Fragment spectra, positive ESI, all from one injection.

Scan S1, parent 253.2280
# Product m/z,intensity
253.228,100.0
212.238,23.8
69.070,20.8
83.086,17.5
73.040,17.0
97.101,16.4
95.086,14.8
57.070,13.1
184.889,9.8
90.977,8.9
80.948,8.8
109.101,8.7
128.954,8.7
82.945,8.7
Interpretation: Ion formula probably C15H29N2O+. This scan alone may not settle the call. RT = 362 s

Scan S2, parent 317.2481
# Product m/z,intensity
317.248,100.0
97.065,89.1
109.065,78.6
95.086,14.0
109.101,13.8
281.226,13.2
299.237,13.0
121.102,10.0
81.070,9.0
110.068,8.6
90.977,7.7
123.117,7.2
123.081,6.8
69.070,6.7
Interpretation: Losses from the precursor: H2O to 299.237, 2 H2O to 281.226. Fragments: 299.237 C21H31O+, 281.226 C21H29+, 109.101 C8H13+, 109.065 C7H9O+, 97.065 C6H9O+, 95.086 C7H11+. Tentatively 20-hydroxypregn-4-en-3-one, CC(O)C1CCC2C3CCC4=CC(=O)CCC4(C)C3CCC12C (C21H32O2, [M+H]+). RT = 363 s.
Candidates for C21H32O2 [M+H]+, with the chance of each: 55% 20-hydroxypregn-4-en-3-one, CC(O)C1CCC2C3CCC4=CC(=O)CCC4(C)C3CCC12C; 7% Calusterone, CC1CC2=CC(=O)CCC2(C)C2CCC3(C)C(CCC3(C)O)C12; 4% CC1CC2=CC(=O)CCC2(C)C2CCC3(C)C(O)CCC3C12C; 34% something else

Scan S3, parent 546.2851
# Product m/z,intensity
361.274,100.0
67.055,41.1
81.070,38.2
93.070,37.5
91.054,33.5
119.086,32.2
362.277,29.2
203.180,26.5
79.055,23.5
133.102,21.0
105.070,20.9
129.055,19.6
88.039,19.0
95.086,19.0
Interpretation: Peaks explained: 361.274 C23H37O3+, 81.070 C6H9+, 67.055 C5H7+. Tentatively the lipid LPS 20:4 (C26H44NO9P, [M+H]+). RT = 361 s

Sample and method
Sample origin: Rattus norvegicus
Instrument: Q Exactive
This injection: sex: female; time: baseline
Project: Nicotine Feeding Response Metabolomics
